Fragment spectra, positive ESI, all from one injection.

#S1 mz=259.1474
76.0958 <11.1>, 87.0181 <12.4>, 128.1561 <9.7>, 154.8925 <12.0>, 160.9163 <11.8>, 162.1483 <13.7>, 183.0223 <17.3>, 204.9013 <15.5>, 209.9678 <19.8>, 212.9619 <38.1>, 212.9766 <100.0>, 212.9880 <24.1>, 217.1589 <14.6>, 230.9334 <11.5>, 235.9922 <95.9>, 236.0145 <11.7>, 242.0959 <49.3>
Reads as inorganic or metal-containing ion. A better scan would help confirm this. Estimated probability 0.78. Elutes at 16.7 min. Collision energy 35.

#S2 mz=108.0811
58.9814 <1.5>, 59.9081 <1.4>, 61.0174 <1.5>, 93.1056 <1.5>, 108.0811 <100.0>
Ion formula probably C7H10N+. May be an in-source fragment. Elutes at 16.4 min. Collision energy 35.

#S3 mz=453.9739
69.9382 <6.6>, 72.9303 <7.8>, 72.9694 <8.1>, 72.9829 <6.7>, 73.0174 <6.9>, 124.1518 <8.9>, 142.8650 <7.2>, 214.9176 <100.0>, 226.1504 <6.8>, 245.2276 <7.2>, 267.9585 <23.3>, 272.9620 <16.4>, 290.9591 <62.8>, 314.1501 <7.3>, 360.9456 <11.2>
Reads as inorganic or metal-containing ion. Estimated probability 0.65. Elutes at 16.4 min. Collision energy 35.

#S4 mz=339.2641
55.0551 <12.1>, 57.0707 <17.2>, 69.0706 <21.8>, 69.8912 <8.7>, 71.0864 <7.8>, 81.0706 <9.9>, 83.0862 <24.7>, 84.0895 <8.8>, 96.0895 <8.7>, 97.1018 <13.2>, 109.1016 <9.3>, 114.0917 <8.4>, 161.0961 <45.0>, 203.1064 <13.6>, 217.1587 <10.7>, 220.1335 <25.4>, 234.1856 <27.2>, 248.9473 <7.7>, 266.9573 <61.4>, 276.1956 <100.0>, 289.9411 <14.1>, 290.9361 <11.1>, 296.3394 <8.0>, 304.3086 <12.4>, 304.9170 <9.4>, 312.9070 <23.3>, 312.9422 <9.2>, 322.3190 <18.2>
Fragments with one fitting formula: 161.0961 C11H13O+, 97.1018 C7H13+, 83.0862 C6H11+. Elutes at 16.5 min. Collision energy 35.

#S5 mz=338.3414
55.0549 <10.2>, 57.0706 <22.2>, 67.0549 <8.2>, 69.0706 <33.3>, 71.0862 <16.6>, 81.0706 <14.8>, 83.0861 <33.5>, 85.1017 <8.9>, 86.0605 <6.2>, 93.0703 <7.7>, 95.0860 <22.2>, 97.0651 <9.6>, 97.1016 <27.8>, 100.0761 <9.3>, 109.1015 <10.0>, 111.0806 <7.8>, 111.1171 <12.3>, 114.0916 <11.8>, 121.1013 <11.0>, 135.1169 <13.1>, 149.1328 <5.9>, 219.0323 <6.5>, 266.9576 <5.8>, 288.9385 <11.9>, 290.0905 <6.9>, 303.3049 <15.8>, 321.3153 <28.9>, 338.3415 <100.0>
Assigned ions: 321.3153 C22H41O+, 97.1016 C7H13+, 83.0861 C6H11+, 69.0706 C5H9+. Likely the lipid FA 22:1 amide (C22H43NO, [M+H]+). Estimated probability 0.84. Elutes at 16.2 min. Collision energy 35.

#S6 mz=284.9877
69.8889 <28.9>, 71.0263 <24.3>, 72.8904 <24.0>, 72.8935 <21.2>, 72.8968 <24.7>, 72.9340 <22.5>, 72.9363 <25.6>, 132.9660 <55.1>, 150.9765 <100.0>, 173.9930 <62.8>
Reads as inorganic or metal-containing ion. Estimated probability 0.65. Elutes at 16.3 min. Collision energy 35.

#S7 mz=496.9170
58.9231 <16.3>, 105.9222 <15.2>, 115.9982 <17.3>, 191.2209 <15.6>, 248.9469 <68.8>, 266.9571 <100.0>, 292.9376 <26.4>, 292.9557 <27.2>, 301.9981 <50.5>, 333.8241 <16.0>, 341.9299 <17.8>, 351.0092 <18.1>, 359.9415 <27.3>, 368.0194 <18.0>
Reads as inorganic or metal-containing ion. Estimated probability 0.80. Elutes at 16.3 min. Collision energy 35.

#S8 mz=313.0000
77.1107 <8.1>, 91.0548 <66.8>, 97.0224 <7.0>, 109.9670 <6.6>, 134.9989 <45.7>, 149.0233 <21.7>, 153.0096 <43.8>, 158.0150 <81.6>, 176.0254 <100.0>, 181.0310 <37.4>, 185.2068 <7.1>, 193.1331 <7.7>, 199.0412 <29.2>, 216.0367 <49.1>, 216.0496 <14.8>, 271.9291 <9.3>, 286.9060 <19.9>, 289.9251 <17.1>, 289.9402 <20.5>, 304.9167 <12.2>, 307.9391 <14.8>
Fragments with one fitting formula: 149.0233 C8H5O3+, 91.0548 C7H7+. Commonly read as 149.0233 (phthalate), 91.0548 (benzyl or tropylium), though other structures fit. Elutes at 16.3 min. Collision energy 35.

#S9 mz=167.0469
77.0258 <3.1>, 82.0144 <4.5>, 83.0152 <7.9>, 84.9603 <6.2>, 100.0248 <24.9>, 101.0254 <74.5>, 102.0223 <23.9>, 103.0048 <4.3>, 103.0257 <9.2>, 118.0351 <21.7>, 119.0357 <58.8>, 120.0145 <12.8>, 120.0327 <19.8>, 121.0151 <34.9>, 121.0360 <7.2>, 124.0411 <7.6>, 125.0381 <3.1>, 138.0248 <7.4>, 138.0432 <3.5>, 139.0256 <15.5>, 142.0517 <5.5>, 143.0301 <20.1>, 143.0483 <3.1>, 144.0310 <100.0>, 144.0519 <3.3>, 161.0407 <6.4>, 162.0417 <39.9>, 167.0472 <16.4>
Not annotated. Elutes at 16.6 min. Collision energy 35.

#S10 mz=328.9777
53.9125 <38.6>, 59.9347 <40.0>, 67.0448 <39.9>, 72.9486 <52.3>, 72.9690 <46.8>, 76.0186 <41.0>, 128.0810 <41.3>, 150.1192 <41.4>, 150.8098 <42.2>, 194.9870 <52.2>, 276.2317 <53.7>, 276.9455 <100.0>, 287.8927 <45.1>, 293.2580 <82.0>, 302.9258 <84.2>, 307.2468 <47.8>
Reads as inorganic or metal-containing ion. A better scan would help confirm this. Estimated probability 0.78. Elutes at 16.4 min. Collision energy 35.

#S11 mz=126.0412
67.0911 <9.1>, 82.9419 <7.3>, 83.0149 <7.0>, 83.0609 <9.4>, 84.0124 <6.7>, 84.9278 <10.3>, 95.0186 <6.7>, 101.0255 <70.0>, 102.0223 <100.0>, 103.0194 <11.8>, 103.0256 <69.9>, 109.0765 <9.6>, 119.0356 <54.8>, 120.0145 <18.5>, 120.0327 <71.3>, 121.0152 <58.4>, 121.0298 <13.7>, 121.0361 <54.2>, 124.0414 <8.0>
Unknown. Elutes at 16.2 min. Collision energy 35.

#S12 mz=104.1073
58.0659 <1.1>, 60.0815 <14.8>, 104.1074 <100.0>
Fragments: 60.0815 C3H10N+, 58.0659 C3H8N+. [M]+ of C5H14NO; probably Choline, C[N+](C)(C)CCO or a near isomer. Class: Organonitrogen compounds. Estimated probability 0.79. Elutes at 16.7 min. Collision energy 35.
Ranked candidates for C5H14NO [M]+: 0.39 Choline, C[N+](C)(C)CCO; 0.61 something else

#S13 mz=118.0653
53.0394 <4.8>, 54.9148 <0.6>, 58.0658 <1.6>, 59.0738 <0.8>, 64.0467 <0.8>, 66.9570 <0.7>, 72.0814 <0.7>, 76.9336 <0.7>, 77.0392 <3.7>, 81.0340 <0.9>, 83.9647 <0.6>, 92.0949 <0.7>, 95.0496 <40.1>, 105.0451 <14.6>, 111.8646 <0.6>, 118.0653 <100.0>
Fragment formulas: 77.0392 C6H5+, 53.0394 C4H5+. Ion formula probably C8H8N+. Elutes at 16.7 min. Collision energy 35.

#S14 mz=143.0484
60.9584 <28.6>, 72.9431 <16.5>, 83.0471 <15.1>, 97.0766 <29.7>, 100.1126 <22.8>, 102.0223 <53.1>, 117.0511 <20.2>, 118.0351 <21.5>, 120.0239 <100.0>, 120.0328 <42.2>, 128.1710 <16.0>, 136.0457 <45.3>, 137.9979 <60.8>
Not annotated. Elutes at 16.2 min. Collision energy 35.

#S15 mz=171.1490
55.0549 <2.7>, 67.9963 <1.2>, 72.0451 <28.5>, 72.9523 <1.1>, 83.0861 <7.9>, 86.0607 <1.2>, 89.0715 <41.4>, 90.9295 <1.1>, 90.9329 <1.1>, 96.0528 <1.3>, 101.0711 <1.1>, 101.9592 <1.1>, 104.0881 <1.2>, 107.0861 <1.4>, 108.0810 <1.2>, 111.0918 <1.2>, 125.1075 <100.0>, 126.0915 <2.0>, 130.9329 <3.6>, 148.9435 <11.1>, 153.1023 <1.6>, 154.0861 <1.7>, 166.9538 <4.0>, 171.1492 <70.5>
Tentatively Nepsilon,nepsilon,nepsilon-trimethyllysine, C[N+](C)(C)CCCCC(N)C(=O)[O-] (C9H20N2O2, [M+H-H2O]+). Another ion of the same compound would help confirm this. Estimated probability 0.54. Elutes at 16.2 min. Collision energy 35.

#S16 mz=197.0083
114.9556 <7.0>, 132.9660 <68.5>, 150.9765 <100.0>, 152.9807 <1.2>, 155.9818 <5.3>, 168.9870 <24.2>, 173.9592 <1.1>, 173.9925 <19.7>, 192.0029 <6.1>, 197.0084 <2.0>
Reads as inorganic or metal-containing ion. Estimated probability 0.80. Elutes at 16.6 min. Collision energy 35.

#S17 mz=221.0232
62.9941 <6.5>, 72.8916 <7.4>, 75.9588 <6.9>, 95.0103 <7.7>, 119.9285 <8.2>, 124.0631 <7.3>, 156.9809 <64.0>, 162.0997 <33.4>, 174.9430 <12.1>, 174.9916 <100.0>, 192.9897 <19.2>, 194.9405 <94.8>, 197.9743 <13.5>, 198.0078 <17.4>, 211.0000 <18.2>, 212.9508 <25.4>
Reads as inorganic or metal-containing ion. Estimated probability 0.80. Elutes at 16.4 min. Collision energy 35.

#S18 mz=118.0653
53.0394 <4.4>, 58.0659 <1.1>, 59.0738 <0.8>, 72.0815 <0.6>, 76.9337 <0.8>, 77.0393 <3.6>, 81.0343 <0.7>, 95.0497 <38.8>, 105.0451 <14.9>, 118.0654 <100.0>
Ion formula probably C8H8N+. Elutes at 16.3 min. Collision energy 35.

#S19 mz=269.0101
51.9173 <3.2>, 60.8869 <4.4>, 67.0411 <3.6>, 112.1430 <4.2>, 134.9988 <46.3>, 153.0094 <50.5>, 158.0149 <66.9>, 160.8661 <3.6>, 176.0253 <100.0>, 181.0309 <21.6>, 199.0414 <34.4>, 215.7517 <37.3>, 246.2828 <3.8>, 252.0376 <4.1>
Reads as metal adduct ion. Estimated probability 0.51. Elutes at 16.2 min. Collision energy 35.

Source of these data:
MS platform: Q Exactive
Method: HILIC positive mode DDA
Material: standard mix of compounds in water
Run type: standard
Sample: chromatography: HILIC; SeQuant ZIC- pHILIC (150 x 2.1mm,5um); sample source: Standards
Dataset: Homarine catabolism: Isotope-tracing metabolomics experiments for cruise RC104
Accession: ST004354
